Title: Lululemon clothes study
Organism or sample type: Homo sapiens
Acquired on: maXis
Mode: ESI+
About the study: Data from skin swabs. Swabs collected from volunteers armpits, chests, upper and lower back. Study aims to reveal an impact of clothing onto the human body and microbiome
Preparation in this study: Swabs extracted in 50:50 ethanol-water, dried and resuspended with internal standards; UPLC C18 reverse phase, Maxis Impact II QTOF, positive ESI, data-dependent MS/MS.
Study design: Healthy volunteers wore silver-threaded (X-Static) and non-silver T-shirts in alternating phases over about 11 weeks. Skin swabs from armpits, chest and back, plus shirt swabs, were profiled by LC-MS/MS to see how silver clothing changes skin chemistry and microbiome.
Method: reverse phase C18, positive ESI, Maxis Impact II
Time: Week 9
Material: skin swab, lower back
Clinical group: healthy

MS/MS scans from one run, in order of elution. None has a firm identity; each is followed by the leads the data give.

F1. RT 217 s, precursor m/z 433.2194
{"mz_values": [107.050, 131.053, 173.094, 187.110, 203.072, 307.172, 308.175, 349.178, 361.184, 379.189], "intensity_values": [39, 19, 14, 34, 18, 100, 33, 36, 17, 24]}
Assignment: Ion C24H33O7+, likely [M+H]+ of C24H32O7; structure open. This scan alone may not settle the call. Estimated probability 0.90.
Peak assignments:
m/z 107.050 C7H7O+
m/z 187.110 C13H15O+
m/z 203.072 C12H11O3+
m/z 349.178 C23H25O3+ (loss of CH8O4)
m/z 361.184 C24H25O3+ (loss of H8O4)
m/z 379.189 C24H27O4+ (loss of 3 H2O)

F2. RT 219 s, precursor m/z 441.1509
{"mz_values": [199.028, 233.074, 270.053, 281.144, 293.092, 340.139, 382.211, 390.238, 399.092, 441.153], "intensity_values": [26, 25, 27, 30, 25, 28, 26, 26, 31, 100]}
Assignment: Tentative composition C22H26NaO8+. This ion alone may not settle the call.

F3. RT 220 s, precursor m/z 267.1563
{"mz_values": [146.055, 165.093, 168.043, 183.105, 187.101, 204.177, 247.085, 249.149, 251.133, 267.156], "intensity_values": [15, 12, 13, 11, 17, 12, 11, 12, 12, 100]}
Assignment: Tentative composition C15H23O4+. This scan alone may not settle the call.

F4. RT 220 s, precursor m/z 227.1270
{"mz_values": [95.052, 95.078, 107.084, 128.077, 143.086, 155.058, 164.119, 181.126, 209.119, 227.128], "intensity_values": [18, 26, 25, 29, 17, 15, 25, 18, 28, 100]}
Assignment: Tentative composition C12H19O4+. Much of the strong signal is not assigned to this ion.

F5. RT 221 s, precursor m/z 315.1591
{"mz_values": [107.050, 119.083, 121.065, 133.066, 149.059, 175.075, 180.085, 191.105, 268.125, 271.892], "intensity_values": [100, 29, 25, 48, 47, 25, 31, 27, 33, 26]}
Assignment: Ion C19H23O4+, likely [M+H]+ of C19H22O4; structure open. Estimated probability 0.79.
Peak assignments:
m/z 107.050 C7H7O+
m/z 121.065 C8H9O+ (loss of C11H14O3)
m/z 133.066 C9H9O+ (loss of C10H14O3)
m/z 149.059 C9H9O2+ (loss of C10H14O2)
m/z 175.075 C11H11O2+ (loss of C8H12O2)
m/z 191.105 C12H15O2+ (loss of C7H8O2)

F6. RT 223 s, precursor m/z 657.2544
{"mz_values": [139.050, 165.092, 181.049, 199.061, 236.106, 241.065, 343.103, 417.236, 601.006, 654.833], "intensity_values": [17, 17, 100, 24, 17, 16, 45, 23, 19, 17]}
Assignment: Ion C34H41O13+, likely [M+H]+ of C34H40O13; structure open. This scan alone may not settle the call. Estimated probability 0.77.
Peak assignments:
m/z 165.092 C10H13O2+
m/z 181.049 C9H9O4+
m/z 199.061 C9H11O5+
m/z 343.103 C15H19O9+

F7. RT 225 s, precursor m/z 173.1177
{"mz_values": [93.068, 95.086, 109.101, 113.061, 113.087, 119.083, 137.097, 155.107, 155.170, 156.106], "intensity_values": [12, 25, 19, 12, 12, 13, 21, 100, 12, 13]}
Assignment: Ion C9H17O3+, likely [M+H]+ of C9H16O3; structure open. This scan alone may not settle the call. Estimated probability 0.91.
Peak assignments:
m/z 95.086 C7H11+ (loss of C2H6O3)
m/z 109.101 C8H13+ (loss of CH2O2 + H2O)
m/z 113.061 C6H9O2+ (loss of C3H8O)
m/z 137.097 C9H13O+ (loss of 2 H2O)
m/z 155.107 C9H15O2+ (loss of H2O)
Possible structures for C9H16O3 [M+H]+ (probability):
Hexacyclonate, O=C(O)CC1(CO)CCCCC1, p=0.22
6-(2-hydroxybutyl)oxan-2-one, CCC(O)CC1CCCC(=O)O1, p=0.08
FA 9:1+1O, O=CCCCCCCCC(=O)O, p=0.07
8-oxo-nonanoic acid, CC(=O)CCCCCCC(=O)O, p=0.06
other, p=0.57

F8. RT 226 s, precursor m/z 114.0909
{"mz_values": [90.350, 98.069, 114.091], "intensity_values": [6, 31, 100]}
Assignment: Composition C6H12NO+; not identified further. This scan alone may not settle the call.

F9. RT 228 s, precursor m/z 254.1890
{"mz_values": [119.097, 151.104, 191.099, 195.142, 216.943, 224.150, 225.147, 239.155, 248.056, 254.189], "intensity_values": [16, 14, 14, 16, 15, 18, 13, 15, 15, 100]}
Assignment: Tentative composition C18H24N+. This scan alone may not settle the call. Much of the strong signal is not assigned to this ion.

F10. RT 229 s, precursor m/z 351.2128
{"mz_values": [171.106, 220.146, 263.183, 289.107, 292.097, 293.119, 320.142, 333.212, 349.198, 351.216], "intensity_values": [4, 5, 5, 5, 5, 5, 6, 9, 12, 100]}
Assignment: Tentative composition C20H31O5+. This scan alone may not settle the call.

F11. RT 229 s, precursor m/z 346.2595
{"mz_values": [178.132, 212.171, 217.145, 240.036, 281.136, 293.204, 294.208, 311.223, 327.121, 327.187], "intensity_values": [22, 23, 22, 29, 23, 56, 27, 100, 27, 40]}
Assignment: Tentative composition C18H36NO5+. Much of the strong signal is not assigned to this ion.

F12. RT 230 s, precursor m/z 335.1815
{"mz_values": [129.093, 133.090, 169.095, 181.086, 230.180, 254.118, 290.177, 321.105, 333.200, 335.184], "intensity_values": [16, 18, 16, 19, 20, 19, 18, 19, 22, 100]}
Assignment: Tentative composition C17H28NaO5+. This ion alone may not settle the call.

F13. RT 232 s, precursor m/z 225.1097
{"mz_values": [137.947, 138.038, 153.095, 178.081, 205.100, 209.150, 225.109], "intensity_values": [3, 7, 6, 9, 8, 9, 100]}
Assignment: Composition C10H18NaO4+; not identified further. This ion alone may not settle the call.

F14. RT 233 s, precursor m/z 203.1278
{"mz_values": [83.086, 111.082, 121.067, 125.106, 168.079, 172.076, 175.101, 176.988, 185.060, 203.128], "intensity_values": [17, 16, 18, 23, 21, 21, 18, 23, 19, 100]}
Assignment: Composition C10H19O4+; not identified further. This scan alone may not settle the call. Much of the strong signal is not assigned to this ion.

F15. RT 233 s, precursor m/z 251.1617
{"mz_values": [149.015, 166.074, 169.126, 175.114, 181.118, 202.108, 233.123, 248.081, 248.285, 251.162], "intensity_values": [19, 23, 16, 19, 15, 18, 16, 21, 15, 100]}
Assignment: Tentative composition C15H23O3+. This scan alone may not settle the call. Much of the strong signal is not assigned to this ion.

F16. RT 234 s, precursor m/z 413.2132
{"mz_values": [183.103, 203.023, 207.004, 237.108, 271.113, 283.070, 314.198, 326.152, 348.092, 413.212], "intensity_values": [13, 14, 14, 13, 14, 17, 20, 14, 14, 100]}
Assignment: Composition C19H34NaO8+; not identified further. This ion alone may not settle the call.

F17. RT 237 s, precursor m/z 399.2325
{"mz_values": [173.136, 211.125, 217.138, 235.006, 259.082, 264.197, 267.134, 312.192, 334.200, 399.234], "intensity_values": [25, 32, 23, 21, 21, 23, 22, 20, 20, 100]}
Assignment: Tentative composition C19H36NaO7+. This ion alone may not settle the call. Much of the strong signal is not assigned to this ion.

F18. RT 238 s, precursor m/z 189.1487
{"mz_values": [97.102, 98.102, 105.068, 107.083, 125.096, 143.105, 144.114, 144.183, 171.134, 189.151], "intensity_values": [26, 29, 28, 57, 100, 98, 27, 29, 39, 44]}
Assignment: Ion C10H21O3+, likely [M+H]+ of C10H20O3; structure open. Estimated probability 0.88.
Peak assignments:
m/z 97.102 C7H13+ (loss of C3H8O3)
m/z 105.068 C8H9+ (loss of C2H12O3)
m/z 125.096 C8H13O+ (loss of C2H8O2)
m/z 143.105 C8H15O2+ (loss of C2H6O)
m/z 189.151 precursor
Possible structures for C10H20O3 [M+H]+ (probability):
r-ethyl-3-hydroxyoctanoate, CCCCCC(O)CC(=O)OCC, p=0.21
2-[5-(2-hydroxyethyl)-5-methyloxolan-2-yl]propan-2-ol, CC1(CCO)CCC(C(C)(C)O)O1, p=0.07
other, p=0.72

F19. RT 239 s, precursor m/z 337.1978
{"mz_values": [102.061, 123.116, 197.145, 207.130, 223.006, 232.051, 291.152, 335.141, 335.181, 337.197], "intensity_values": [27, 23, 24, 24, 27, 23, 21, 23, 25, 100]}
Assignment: Tentative composition C15H25N6O3+. This scan alone may not settle the call.

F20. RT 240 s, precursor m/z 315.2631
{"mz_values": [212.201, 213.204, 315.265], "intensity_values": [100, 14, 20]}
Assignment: Tentatively 2-[3-(decanoylamino)propyl-dimethylazaniumyl]acetate, CCCCCCCCCC(=O)NCCC[N+](C)(C)CC(=O)[O-] (C17H34N2O3, [M+H]+). Estimated probability 0.68.
Peak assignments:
m/z 212.201 C13H26NO+ (loss of C4H9NO2)
m/z 315.265 precursor
Possible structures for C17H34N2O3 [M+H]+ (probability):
2-[3-(decanoylamino)propyl-dimethylazaniumyl]acetate, CCCCCCCCCC(=O)NCCC[N+](C)(C)CC(=O)[O-], p=0.68
other, p=0.32

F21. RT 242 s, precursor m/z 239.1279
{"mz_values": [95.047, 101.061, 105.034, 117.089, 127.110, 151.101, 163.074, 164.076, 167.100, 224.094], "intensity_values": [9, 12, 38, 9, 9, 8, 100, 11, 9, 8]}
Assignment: Ion C13H19O4+, likely [M+H]+ of C13H18O4; structure open. Likely class: Benzene and substituted derivatives. This scan alone may not settle the call. Estimated probability 0.93.
Peak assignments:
m/z 95.047 C6H7O+ (loss of C7H12O3)
m/z 101.061 C5H9O2+ (loss of C8H10O2)
m/z 105.034 C7H5O+ (loss of C6H14O3)
m/z 117.089 C6H13O2+ (loss of C7H6O2)
m/z 163.074 C10H11O2+ (loss of C3H8O2)
Possible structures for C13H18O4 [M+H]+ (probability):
1-(2-hydroxypropoxy)propan-2-yl benzoate, CC(O)COCC(C)OC(=O)c1ccccc1, p=0.17
1-(1-hydroxypropan-2-yloxy)propan-2-yl benzoate, CC(CO)OCC(C)OC(=O)c1ccccc1, p=0.08
2-(2-hydroxypropoxy)propyl benzoate, CC(O)COC(C)COC(=O)c1ccccc1, p=0.08
3-(3-hydroxypropoxy)propyl benzoate, O=C(OCCCOCCCO)c1ccccc1, p=0.05
2-(1-hydroxypropan-2-yloxy)propyl benzoate, CC(CO)OC(C)COC(=O)c1ccccc1, p=0.04
other, p=0.58

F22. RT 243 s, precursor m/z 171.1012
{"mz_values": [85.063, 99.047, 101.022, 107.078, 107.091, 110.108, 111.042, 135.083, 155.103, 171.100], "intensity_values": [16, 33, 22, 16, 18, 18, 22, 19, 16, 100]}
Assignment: Composition C9H15O3+; not identified further. This scan alone may not settle the call.

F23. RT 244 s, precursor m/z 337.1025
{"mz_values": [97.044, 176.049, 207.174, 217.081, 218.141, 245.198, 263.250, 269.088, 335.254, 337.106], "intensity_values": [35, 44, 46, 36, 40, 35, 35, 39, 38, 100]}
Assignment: Tentative composition C18H18NaO5+. This ion alone may not settle the call. Much of the strong signal is not assigned to this ion.

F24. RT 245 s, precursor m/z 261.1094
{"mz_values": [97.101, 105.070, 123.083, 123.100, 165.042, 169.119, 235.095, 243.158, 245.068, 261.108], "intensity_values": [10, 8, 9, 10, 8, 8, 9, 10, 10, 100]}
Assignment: Tentative composition C13H18NaO4+. This ion alone may not settle the call.

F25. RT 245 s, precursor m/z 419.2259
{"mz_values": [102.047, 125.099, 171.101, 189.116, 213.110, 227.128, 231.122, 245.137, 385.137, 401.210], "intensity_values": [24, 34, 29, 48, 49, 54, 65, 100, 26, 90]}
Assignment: Tentative composition C20H35O9+. This scan alone may not settle the call.

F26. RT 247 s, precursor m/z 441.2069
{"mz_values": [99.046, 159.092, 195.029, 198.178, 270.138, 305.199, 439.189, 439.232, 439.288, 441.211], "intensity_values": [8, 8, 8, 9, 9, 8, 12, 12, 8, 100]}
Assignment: Tentative composition C20H34NaO9+. This ion alone may not settle the call.

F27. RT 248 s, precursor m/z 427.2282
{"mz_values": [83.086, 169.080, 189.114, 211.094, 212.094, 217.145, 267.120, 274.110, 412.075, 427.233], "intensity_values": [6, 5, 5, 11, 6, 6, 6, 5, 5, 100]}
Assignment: Composition C20H36NaO8+; not identified further. This ion alone may not settle the call.

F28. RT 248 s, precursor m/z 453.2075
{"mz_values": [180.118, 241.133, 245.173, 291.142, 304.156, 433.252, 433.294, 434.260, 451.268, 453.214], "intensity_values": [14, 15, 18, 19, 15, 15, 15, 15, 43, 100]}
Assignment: Tentative composition C21H34NaO9+. This ion alone may not settle the call. Much of the strong signal is not assigned to this ion.

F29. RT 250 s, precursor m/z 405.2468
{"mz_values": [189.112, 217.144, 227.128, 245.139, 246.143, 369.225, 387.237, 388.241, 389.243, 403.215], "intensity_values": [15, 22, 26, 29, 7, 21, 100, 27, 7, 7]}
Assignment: Tentative composition C20H37O8+.
Peak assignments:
m/z 189.112 C9H17O4+
m/z 217.144 C11H21O4+ (loss of C9H16O4)
m/z 227.128 C12H19O4+ (loss of C8H18O4)
m/z 245.139 C12H21O5+ (loss of C8H16O3)
m/z 369.225 C20H33O6+ (loss of 2 H2O)
m/z 387.237 C20H35O7+ (loss of H2O)

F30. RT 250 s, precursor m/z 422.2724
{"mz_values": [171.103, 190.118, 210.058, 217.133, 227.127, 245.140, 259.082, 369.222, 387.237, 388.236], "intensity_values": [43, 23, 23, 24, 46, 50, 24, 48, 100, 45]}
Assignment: Tentative composition C21H38F2NO5+. This scan alone may not settle the call. Estimated probability 0.73.
Peak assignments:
m/z 171.103 C9H15O3+
m/z 245.140 C12H21O5+ (loss of C9H17F2N)
m/z 369.222 C21H31F2O3+ (loss of 2 H2O + NH3)
m/z 387.237 C21H33F2O4+ (loss of H2O + NH3)

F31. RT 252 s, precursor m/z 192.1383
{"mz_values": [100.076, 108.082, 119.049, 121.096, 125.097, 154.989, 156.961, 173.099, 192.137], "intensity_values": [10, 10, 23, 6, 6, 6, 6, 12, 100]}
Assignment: Tentatively DEET, CCN(CC)C(=O)c1cccc(C)c1 (C12H17NO, [M+H]+). Likely class: Benzene and substituted derivatives. Estimated probability 0.69.
Peak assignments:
m/z 100.076 C5H10NO+ (loss of C7H8)
m/z 108.082 C7H10N+ (loss of C5H8O)
m/z 119.049 C8H7O+ (loss of C4H11N)
m/z 125.097 C8H13O+ (loss of C4H5N)
m/z 192.137 precursor
Possible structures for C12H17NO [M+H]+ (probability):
DEET, CCN(CC)C(=O)c1cccc(C)c1, p=0.69
N,N-diethyl-4-methylbenzamide, CCN(CC)C(=O)c1ccc(C)cc1, p=0.08
other, p=0.23

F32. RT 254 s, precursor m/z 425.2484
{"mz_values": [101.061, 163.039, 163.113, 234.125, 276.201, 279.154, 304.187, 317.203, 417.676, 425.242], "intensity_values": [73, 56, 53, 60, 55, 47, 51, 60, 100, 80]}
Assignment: Low-mass fragments fit 101.061 C5H9O2+.

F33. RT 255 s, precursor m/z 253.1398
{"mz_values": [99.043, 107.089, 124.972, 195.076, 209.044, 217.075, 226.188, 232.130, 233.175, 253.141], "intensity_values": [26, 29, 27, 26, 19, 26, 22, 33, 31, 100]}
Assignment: Composition C12H22NaO4+; not identified further. This ion alone may not settle the call. Much of the strong signal is not assigned to this ion.

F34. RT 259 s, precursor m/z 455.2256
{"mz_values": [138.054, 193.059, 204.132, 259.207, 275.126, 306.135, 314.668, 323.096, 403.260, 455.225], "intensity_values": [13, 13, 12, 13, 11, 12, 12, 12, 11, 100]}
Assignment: Tentative composition C21H36NaO9+. This ion alone may not settle the call.
